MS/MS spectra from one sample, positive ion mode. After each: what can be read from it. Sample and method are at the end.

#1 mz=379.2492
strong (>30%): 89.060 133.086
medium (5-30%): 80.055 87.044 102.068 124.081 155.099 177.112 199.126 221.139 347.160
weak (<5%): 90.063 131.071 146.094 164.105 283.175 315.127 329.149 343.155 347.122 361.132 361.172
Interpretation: Tentative composition C22H35O5+. tR 4.8 min.
Assigned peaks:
  87.044: C4H7O2+

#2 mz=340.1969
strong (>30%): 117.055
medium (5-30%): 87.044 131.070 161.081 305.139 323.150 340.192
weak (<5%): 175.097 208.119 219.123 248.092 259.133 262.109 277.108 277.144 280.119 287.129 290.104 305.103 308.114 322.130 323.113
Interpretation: Ion C14H30NO8+, likely [M+NH4]+ of C14H26O8; structure open. tR 4.9 min.
Assigned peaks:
  87.044: C4H7O2+
  117.055: C5H9O3+
  131.070: C6H11O3+
  161.081: C7H13O4+ (C7H17NO4 lost)
Candidates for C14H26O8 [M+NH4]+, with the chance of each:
  COC(=O)CCOCCOCCOCCOCCC(=O)OC 0.09
  CCOC(=O)COCCOCCOCCOCC(=O)OCC 0.09
  COC(=O)CCOCCOCCOCCOCCOC(C)=O 0.04
  none of these 0.78

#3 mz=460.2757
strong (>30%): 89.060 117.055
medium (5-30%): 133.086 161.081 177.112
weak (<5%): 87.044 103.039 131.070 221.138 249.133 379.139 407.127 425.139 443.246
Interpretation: Likely COC(=O)COCCOCCOCCOCCOCCOCCOCCOCCO (C19H38O11, [M+NH4]+). Class: Carboxylic acids and derivatives. tR 4.4 min.
Assigned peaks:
  87.044: C4H7O2+
  89.060: C4H9O2+
  117.055: C5H9O3+
  133.086: C6H13O3+
  161.081: C7H13O4+
  177.112: C8H17O4+
Candidates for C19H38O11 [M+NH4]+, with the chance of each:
  COC(=O)COCCOCCOCCOCCOCCOCCOCCOCCO 0.74
  O=C(O)CCOCCOCCOCCOCCOCCOCCOCCOCCO 0.05
  none of these 0.21

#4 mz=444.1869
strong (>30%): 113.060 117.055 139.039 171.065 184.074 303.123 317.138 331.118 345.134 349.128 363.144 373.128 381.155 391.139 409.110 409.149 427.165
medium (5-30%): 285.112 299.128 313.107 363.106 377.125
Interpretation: Losses from the precursor: H2O + NH3 to 409.149. Formula candidates: C20H30NO10+ (87% of fragment height). If right, neutral C20H26O10, [M+NH4]+. Under C20H30NO10+: fragment formulas: 409.149 C20H25O9+, 391.139 C20H23O8+, 381.155 C19H25O8+, 373.128 C20H21O7+, 363.144 C19H23O7+, 349.128 C18H21O7+, 345.134 C19H21O6+, 331.118 C18H19O6+, 317.138 C18H21O5+, 313.107 C18H17O5+, 303.123 C17H19O5+, 299.128 C18H19O4+, 285.112 C17H17O4+, 171.065 C8H11O4+, 139.039 C7H7O3+, 117.055 C5H9O3+, 113.060 C6H9O2+. tR 4.2 min.

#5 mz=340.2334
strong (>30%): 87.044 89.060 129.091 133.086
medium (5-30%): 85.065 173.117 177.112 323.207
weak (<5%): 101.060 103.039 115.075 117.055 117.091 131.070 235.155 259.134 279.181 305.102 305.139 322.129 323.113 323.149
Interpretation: Tentatively C=CCOCCOCCOCCOCCOCCOCCO (C15H30O7, [M+NH4]+). Class: Organooxygen compounds. tR 4.6 min.
Assigned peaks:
  85.065: C5H9O+
  87.044: C4H7O2+
  89.060: C4H9O2+
  129.091: C7H13O2+
  133.086: C6H13O3+
  173.117: C9H17O3+ (C6H17NO4 lost)
  177.112: C8H17O4+ (C7H17NO3 lost)
  323.207: C15H31O7+ (NH3 lost)
Candidates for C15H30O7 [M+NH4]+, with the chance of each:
  C=CCOCCOCCOCCOCCOCCOCCO 0.55
  C=C(C)OCCOCCOCCOCCOCCOCCO 0.04
  none of these 0.41

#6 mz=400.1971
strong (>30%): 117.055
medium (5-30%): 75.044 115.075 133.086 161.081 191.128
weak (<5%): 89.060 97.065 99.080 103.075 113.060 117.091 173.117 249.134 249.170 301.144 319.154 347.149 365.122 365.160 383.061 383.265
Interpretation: Ion C19H30NO8+, likely [M+NH4]+ of C19H26O8; structure open. tR 5.0 min.
Assigned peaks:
  75.044: C3H7O2+
  89.060: C4H9O2+
  115.075: C6H11O2+
  117.055: C5H9O3+
  133.086: C6H13O3+
  161.081: C7H13O4+
  173.117: C9H17O3+
  191.128: C9H19O4+

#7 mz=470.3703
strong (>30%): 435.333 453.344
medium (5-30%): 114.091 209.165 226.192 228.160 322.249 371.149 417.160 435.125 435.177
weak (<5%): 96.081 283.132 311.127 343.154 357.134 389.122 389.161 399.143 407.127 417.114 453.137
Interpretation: Tentatively O=C1CCCCCNC(=O)CCCCCNC(=O)CCCCCNC(=O)CCCCCN1 or a related isomer (C24H44N4O4, [M+NH4]+). tR 4.3 min.
Assigned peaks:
  96.081: C6H10N+
  114.091: C6H12NO+
  209.165: C12H21N2O+
  226.192: C12H24N3O+
  228.160: C12H22NO3+
  322.249: C18H32N3O2+ (C6H16N2O2 lost)
  435.333: C24H43N4O3+ (H2O + NH3 lost)
  453.344: C24H45N4O4+ (NH3 lost)
Candidates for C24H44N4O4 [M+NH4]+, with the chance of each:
  O=C1CCCCCNC(=O)CCCCCNC(=O)CCCCCNC(=O)CCCCCN1 0.27
  none of these 0.73

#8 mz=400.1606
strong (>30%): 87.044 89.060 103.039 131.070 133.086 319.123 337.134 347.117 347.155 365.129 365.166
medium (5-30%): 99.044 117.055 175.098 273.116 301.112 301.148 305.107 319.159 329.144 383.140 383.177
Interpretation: Ion formula C18H26NO9+; adduct and structure open. A better scan would help confirm this. tR 4.4 min.

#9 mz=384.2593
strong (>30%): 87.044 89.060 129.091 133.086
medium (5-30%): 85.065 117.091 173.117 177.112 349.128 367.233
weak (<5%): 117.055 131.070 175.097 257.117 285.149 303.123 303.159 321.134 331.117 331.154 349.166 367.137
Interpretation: Tentatively C=CCOCCOCCOCCOCCOCCOCCOCCO (C17H34O8, [M+NH4]+). Class: Organooxygen compounds. tR 4.9 min.
Assigned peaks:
  85.065: C5H9O+
  87.044: C4H7O2+
  89.060: C4H9O2+
  117.091: C6H13O2+
  129.091: C7H13O2+
  133.086: C6H13O3+
  173.117: C9H17O3+
  177.112: C8H17O4+
  367.233: C17H35O8+ (NH3 lost)
Candidates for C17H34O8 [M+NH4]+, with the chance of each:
  C=CCOCCOCCOCCOCCOCCOCCOCCO 0.62
  C=C(C)OCCOCCOCCOCCOCCOCCOCCO 0.07
  none of these 0.31

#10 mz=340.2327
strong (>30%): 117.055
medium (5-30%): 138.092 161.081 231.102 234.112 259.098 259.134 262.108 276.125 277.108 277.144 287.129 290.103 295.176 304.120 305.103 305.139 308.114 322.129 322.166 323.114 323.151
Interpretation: Ion formula C15H34NO7+; adduct and structure open. A better scan would help confirm this. tR 4.5 min.

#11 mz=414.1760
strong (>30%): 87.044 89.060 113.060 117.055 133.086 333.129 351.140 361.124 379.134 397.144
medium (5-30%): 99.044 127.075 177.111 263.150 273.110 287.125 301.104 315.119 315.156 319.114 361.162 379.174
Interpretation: Ion formula C19H28NO9+; adduct and structure open. A better scan would help confirm this. tR 4.9 min.

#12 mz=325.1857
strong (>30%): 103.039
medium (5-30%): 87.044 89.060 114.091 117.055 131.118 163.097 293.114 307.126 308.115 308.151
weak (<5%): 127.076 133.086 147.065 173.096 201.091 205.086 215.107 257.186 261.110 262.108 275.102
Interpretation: Tentative composition C14H29O8+. tR 4.0 min.
Assigned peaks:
  87.044: C4H7O2+
  89.060: C4H9O2+
  103.039: C4H7O3+
  117.055: C5H9O3+
  147.065: C6H11O4+ (C8H18O4 lost)
  163.097: C7H15O4+ (C7H14O4 lost)

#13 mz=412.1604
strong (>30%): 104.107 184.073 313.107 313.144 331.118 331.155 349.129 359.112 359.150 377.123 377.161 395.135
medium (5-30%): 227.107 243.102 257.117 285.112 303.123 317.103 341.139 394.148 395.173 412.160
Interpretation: Losses from the precursor: NH3 to 395.135, H2O + NH3 to 377.123. Low-mass fragments fit 104.107 C5H14NO+. Commonly read as 104.107 (choline), though other structures fit. tR 4.1 min.

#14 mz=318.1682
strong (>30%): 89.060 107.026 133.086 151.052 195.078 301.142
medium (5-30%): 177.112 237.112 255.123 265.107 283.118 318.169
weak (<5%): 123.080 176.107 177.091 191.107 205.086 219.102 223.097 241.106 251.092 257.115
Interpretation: Tentatively OCCOCCOCCOCCOCCOCCCl (C12H25ClO6, [M+NH4]+). tR 4.3 min.
Assigned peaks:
  89.060: C4H9O2+
  107.026: C4H8ClO+
  133.086: C6H13O3+ (C6H16ClNO3 lost)
  151.052: C6H12ClO2+ (C6H17NO4 lost)
  301.142: C12H26ClO6+ (NH3 lost)
  318.169: C12H29ClNO6+ (precursor)
Candidates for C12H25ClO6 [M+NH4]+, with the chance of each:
  OCCOCCOCCOCCOCCOCCCl 0.56
  none of these 0.44

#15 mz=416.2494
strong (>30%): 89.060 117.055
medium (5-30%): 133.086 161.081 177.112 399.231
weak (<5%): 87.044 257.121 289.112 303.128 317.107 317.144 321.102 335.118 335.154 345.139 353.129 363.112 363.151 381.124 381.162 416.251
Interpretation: Tentatively COC(=O)COCCOCCOCCOCCOCCOCCOCCO or a related isomer (C17H34O10, [M+NH4]+). Class: Carboxylic acids and derivatives. tR 4.2 min.
Assigned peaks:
  87.044: C4H7O2+
  89.060: C4H9O2+
  117.055: C5H9O3+
  133.086: C6H13O3+
  161.081: C7H13O4+
  177.112: C8H17O4+
  416.251: C17H38NO10+ (precursor)
Candidates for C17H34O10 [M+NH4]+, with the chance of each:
  COC(=O)COCCOCCOCCOCCOCCOCCOCCO 0.38
  none of these 0.62

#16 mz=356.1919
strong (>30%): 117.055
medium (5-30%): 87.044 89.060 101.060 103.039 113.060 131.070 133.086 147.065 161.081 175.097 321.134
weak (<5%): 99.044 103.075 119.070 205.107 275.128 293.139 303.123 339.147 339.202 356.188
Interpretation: Ion C14H30NO9+, likely [M+NH4]+ of C14H26O9; structure open. tR 4.6 min.
Assigned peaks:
  87.044: C4H7O2+
  89.060: C4H9O2+
  99.044: C5H7O2+
  101.060: C5H9O2+
  103.039: C4H7O3+
  113.060: C6H9O2+
  117.055: C5H9O3+
  131.070: C6H11O3+
  133.086: C6H13O3+
  147.065: C6H11O4+
  161.081: C7H13O4+ (C7H17NO5 lost)
  175.097: C8H15O4+ (C6H15NO5 lost)
  356.188: C14H30NO9+ (precursor)
Candidates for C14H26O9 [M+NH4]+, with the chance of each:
  COC(=O)COCCOCCOCCOCCOCC(=O)OC 0.12
  O=C(O)CCOCCOCCOCCOCCOCCC(=O)O 0.08
  none of these 0.80

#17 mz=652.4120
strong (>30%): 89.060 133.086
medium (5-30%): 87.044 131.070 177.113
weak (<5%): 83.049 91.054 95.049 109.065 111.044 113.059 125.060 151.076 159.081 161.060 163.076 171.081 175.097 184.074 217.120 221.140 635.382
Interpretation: Likely HO-PEG14-OH, OCCOCCOCCOCCOCCOCCOCCOCCOCCOCCOCCOCCOCCOCCO (C28H58O15, [M+NH4]+). Class: Organooxygen compounds. tR 4.6 min.
Assigned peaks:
  87.044: C4H7O2+
  89.060: C4H9O2+
  125.060: C7H9O2+
  131.070: C6H11O3+
  133.086: C6H13O3+
  177.113: C8H17O4+
Candidates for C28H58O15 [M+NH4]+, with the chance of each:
  HO-PEG14-OH, OCCOCCOCCOCCOCCOCCOCCOCCOCCOCCOCCOCCOCCOCCO 0.81
  none of these 0.19

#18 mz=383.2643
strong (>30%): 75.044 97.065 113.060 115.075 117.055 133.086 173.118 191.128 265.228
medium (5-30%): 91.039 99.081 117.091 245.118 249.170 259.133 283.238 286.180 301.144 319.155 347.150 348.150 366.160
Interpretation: Ion C18H39O8+, likely [M+H]+ of C18H38O8; structure open. tR 5.0 min.
Assigned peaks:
  75.044: C3H7O2+
  91.039: C3H7O3+
  97.065: C6H9O+
  99.081: C6H11O+
  113.060: C6H9O2+
  115.075: C6H11O2+
  117.055: C5H9O3+
  117.091: C6H13O2+
  133.086: C6H13O3+
  173.118: C9H17O3+
  191.128: C9H19O4+ (C9H20O4 lost)
  249.170: C12H25O5+ (C6H14O3 lost)

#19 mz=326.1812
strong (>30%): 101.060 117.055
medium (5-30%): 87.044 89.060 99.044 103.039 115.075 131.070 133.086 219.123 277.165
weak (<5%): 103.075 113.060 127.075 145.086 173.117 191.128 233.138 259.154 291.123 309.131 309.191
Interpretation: Ion C13H28NO8+, likely [M+NH4]+ of C13H24O8; structure open. Class: Carboxylic acids and derivatives. A better scan would help confirm this. tR 4.8 min.
Assigned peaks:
  87.044: C4H7O2+
  89.060: C4H9O2+
  99.044: C5H7O2+
  101.060: C5H9O2+
  103.039: C4H7O3+
  115.075: C6H11O2+
  117.055: C5H9O3+
  127.075: C7H11O2+ (C6H17NO6 lost)
  131.070: C6H11O3+ (C7H17NO5 lost)
  133.086: C6H13O3+ (C7H15NO5 lost)
  219.123: C10H19O5+ (C3H9NO3 lost)
Candidates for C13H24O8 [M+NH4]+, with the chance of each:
  COC(=O)CCOCCOCCOCCOCC(=O)OC 0.16
  COC(=O)COCCOCCOCCOCCOCC=O 0.14
  COC(=O)CCOCCOCCOCCOCCC(=O)O 0.04
  none of these 0.66

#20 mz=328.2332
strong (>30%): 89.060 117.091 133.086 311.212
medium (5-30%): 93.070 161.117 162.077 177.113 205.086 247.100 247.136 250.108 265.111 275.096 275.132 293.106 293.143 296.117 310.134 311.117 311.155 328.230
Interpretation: Ion C14H34NO7+, likely [M+NH4]+ of C14H30O7; structure open. Class: Organooxygen compounds. A better scan would help confirm this. tR 4.1 min.
Assigned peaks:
  89.060: C4H9O2+
  93.070: C7H9+
  117.091: C6H13O2+
  133.086: C6H13O3+ (C8H21NO4 lost)
  161.117: C8H17O3+ (C6H17NO4 lost)
  162.077: C6H12NO4+ (C8H22O3 lost)
  328.230: C14H34NO7+ (precursor)
Candidates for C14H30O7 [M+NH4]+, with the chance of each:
  CCOCCOCCOCCOCCOCCOCCO 0.47
  none of these 0.53

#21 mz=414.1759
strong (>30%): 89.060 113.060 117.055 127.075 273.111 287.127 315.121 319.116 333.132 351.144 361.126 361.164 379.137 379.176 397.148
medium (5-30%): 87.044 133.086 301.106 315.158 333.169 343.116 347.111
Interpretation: Ion C19H28NO9+, likely [M+NH4]+ of C19H24O9; structure open. tR 4.8 min.

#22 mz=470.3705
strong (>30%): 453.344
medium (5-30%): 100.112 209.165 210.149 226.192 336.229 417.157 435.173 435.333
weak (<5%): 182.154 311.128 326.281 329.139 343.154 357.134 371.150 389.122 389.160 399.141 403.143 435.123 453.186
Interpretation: Tentatively O=C1CCCCC(=O)NCCCCCCNC(=O)CCCCC(=O)NCCCCCCN1 (C24H44N4O4, [M+NH4]+). Class: Lactams. tR 4.6 min.
Assigned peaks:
  100.112: C6H14N+
  182.154: C11H20NO+
  209.165: C12H21N2O+
  210.149: C12H20NO2+
  226.192: C12H24N3O+
  435.333: C24H43N4O3+ (H2O + NH3 lost)
  453.344: C24H45N4O4+ (NH3 lost)
Candidates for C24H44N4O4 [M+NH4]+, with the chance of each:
  O=C1CCCCC(=O)NCCCCCCNC(=O)CCCCC(=O)NCCCCCCN1 0.64
  none of these 0.36

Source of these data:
Source given for the study: Ocean Environmental Samples
MS platform: Q Exactive
Method: Q Exactive
Dataset: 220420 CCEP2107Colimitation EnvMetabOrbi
